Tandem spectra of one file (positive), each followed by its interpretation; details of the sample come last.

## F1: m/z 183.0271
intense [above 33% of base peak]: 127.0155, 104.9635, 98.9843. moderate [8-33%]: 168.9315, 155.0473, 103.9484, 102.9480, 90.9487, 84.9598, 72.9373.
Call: Likely inorganic or metal-containing ion. Estimated probability 0.80. The spectrum may be mixed. It comes off at 11.4 min. Collision energy 32.

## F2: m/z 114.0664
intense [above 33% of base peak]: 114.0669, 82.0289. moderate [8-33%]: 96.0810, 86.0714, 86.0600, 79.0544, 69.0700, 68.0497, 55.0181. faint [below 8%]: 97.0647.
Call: Ion formula C4H8N3O+; adduct and structure open. The spectrum may be mixed. It comes off at 11.5 min. Collision energy 32.

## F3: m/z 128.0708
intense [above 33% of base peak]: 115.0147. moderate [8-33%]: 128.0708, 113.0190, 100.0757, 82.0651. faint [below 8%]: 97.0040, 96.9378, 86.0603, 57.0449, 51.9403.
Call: Ion formula C6H10NO2+; adduct and structure open. This scan alone may not settle the call. Some main peaks are unassigned, so the spectrum may be mixed. The spectrum may be mixed. It comes off at 11.4 min. Collision energy 32.

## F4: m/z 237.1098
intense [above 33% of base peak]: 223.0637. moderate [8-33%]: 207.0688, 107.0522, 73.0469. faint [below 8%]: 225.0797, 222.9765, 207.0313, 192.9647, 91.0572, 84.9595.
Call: Likely siloxane background ion. Estimated probability 0.95. The spectrum may be mixed. It comes off at 11.5 min. Collision energy 32.

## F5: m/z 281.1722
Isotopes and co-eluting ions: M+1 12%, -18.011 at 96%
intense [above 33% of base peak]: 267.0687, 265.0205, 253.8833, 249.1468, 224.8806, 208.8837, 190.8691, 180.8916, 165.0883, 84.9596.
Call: Ion formula probably C20H23O+. The selected precursor is its M+2 isotope peak. It comes off at 11.5 min. Collision energy 32.

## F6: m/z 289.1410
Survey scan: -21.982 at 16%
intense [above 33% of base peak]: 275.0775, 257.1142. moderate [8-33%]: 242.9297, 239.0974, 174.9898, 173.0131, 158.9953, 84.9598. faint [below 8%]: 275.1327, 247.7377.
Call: Ion formula probably C15H22NaO4+. It comes off at 11.5 min. Collision energy 32.

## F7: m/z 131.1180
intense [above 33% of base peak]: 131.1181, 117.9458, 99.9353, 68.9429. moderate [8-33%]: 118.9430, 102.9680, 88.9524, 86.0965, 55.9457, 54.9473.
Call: Likely inorganic or metal-containing ion. Estimated probability 0.80. The spectrum may be mixed. It comes off at 11.5 min. Collision energy 32.

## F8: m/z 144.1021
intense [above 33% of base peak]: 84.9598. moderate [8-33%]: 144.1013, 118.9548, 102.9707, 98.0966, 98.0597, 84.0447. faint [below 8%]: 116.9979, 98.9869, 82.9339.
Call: Ion formula C7H14NO2+; adduct and structure open. Some main peaks are unassigned, so the spectrum may be mixed. The spectrum may be mixed. It comes off at 11.5 min. Collision energy 32.

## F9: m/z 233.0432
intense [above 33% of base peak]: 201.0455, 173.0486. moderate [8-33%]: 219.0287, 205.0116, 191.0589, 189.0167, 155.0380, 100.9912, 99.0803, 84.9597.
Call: No confident match or formula. The spectrum may be mixed. It comes off at 11.5 min. Collision energy 32.

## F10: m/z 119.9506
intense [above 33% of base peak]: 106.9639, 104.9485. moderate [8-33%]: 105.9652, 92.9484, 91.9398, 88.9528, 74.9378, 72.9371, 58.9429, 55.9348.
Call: Likely inorganic or metal-containing ion. Estimated probability 0.80. The spectrum may be mixed. It comes off at 11.6 min. Collision energy 32.

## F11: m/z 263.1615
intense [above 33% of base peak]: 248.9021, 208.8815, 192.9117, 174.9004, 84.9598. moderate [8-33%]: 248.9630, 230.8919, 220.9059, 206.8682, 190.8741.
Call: Likely inorganic or metal-containing ion. Estimated probability 0.80. The spectrum may be mixed. It comes off at 11.5 min. Collision energy 32.

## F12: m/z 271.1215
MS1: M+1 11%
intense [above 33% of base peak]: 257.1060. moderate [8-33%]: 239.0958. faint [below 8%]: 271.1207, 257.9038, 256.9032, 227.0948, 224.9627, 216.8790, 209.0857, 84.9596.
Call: Likely metal adduct ion. Estimated probability 0.72. It comes off at 11.5 min. Collision energy 32.

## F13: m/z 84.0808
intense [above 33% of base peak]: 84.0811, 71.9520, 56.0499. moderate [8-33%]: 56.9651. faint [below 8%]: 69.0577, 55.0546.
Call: Ion formula C5H10N+; adduct and structure open. The spectrum may be mixed. It comes off at 11.5 min. Collision energy 32.

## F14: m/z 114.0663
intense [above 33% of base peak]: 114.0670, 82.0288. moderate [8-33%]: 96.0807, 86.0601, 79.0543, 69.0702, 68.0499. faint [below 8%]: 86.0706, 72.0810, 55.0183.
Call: Ion formula C4H8N3O+; adduct and structure open. The spectrum may be mixed. It comes off at 11.5 min. Collision energy 32.

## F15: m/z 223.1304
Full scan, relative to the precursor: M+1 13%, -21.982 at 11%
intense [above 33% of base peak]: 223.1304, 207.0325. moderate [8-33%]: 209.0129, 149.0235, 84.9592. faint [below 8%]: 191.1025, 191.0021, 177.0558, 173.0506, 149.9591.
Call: Likely siloxane background ion. Estimated probability 0.95. It comes off at 11.5 min. Collision energy 32.

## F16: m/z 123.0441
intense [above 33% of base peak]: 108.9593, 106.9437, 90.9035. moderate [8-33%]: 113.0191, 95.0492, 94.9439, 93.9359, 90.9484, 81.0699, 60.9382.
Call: Ion formula probably C7H7O2+. The call may need more than this one scan. Some main peaks are unassigned, so the spectrum may be mixed. The spectrum may be mixed. It comes off at 11.6 min. Collision energy 32.

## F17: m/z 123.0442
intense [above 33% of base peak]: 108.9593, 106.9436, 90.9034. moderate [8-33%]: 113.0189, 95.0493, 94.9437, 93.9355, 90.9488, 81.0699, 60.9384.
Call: Ion formula probably C7H7O2+. May be an in-source fragment. Some main peaks are unassigned, so the spectrum may be mixed. The spectrum may be mixed. It comes off at 11.5 min. Collision energy 32.

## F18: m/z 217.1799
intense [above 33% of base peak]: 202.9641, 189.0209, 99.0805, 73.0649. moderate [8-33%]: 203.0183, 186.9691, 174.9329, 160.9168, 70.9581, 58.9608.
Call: Ion C12H25O3+, likely [M+H]+ of C12H24O3; structure open. The spectrum may be mixed. It comes off at 11.4 min. Collision energy 32.

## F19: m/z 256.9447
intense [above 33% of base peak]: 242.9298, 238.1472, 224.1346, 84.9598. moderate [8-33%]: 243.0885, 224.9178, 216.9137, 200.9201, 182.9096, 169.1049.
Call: Likely inorganic or metal-containing ion. Estimated probability 0.80. The spectrum may be mixed. It comes off at 11.5 min. Collision energy 32.

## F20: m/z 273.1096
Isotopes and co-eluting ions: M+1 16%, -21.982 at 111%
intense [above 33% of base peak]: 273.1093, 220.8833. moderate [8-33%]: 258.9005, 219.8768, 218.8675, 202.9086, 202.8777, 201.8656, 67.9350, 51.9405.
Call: Likely inorganic or metal-containing ion. Estimated probability 0.80. It comes off at 11.5 min. Collision energy 32.

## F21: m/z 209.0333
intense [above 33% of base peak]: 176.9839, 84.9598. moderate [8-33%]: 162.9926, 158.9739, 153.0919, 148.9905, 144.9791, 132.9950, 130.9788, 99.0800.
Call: Likely inorganic or metal-containing ion. Estimated probability 0.80. The spectrum may be mixed. It comes off at 11.4 min. Collision energy 32.

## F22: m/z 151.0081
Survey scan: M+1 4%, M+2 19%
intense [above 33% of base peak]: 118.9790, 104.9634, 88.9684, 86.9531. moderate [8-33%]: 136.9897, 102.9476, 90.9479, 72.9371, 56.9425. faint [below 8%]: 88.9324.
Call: Likely inorganic or metal-containing ion. Estimated probability 0.80. It comes off at 11.5 min. Collision energy 32.

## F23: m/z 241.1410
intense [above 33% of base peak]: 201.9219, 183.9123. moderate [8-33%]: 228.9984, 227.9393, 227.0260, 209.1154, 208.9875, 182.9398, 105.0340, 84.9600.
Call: Unknown. The spectrum may be mixed. It comes off at 11.4 min. Collision energy 32.

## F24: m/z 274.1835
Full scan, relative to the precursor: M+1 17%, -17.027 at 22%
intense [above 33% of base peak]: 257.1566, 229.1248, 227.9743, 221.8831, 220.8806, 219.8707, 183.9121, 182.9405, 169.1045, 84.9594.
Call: Mass differences fit NH3 to 257.1566, C2H7N to 229.1248. It comes off at 11.5 min. Collision energy 32.

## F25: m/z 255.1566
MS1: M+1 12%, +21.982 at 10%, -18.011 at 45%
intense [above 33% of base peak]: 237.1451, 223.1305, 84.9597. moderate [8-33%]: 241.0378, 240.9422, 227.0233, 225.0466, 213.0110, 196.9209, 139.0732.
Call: Mass differences fit H2O to 237.1451, CH4O to 223.1305. It comes off at 11.6 min. Collision energy 32.

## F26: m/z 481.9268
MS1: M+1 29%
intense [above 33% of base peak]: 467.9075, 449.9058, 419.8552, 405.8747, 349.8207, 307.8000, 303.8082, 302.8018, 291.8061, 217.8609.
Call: Likely inorganic or metal-containing ion. Estimated probability 0.80. It comes off at 11.4 min. Collision energy 32.

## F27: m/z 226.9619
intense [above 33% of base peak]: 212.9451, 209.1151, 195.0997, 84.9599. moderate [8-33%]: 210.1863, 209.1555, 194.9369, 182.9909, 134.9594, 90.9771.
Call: Unassigned. The spectrum may be mixed. It comes off at 11.5 min. Collision energy 32.

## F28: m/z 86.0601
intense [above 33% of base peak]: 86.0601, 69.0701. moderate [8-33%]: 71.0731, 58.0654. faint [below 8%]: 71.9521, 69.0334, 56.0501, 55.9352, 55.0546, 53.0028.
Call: Ion formula C4H8NO+; adduct and structure open. May be an in-source fragment. The spectrum may be mixed. It comes off at 11.6 min. Collision energy 32.

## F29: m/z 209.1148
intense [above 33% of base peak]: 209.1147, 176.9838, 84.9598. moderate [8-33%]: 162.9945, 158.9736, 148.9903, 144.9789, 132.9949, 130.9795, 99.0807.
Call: Ion formula C10H18NaO3+; adduct and structure open. This ion alone may not settle the call. Some main peaks are unassigned, so the spectrum may be mixed. The spectrum may be mixed. It comes off at 11.5 min. Collision energy 32.

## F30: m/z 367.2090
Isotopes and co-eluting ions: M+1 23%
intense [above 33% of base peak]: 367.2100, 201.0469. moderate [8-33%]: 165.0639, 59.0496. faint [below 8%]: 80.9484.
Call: Ion formula probably C18H32NaO6+. This scan alone may not settle the call. It comes off at 11.5 min. Collision energy 32.

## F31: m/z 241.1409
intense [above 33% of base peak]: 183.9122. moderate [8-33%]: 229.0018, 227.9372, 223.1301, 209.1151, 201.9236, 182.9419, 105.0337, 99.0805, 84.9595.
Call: Fragments with one fitting formula: 99.0805 C6H11O+. The spectrum may be mixed. It comes off at 11.5 min. Collision energy 32.

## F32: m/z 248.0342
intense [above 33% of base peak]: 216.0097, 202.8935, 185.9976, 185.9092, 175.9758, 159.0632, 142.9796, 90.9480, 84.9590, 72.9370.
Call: Likely inorganic or metal-containing ion. Estimated probability 0.80. It comes off at 11.5 min. Collision energy 32.

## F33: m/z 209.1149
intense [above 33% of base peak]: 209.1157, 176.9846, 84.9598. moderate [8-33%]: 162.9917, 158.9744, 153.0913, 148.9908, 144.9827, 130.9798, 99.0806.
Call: Ion formula C10H18NaO3+; adduct and structure open. This ion alone may not settle the call. Some main peaks are unassigned, so the spectrum may be mixed. The spectrum may be mixed. It comes off at 11.4 min. Collision energy 32.

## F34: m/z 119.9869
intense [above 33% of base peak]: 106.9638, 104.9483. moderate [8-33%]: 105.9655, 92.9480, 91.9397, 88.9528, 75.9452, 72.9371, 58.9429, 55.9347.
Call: Likely inorganic or metal-containing ion. Estimated probability 0.80. The spectrum may be mixed. It comes off at 11.5 min. Collision energy 32.

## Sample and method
Organism or sample type: Homo sapiens
MS platform: Thermo Q Exactive HF-X Orbitrap
Study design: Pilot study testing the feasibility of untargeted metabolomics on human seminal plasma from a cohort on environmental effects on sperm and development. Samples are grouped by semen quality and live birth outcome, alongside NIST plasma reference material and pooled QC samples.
Material: NIST SRM 1950 blood plasma
Run type: standard
Sample metadata: chromatography: Reversed phase; Acquity UPLC HSS T3 C18 (100 x 2.1mm, 1.8um)
Title: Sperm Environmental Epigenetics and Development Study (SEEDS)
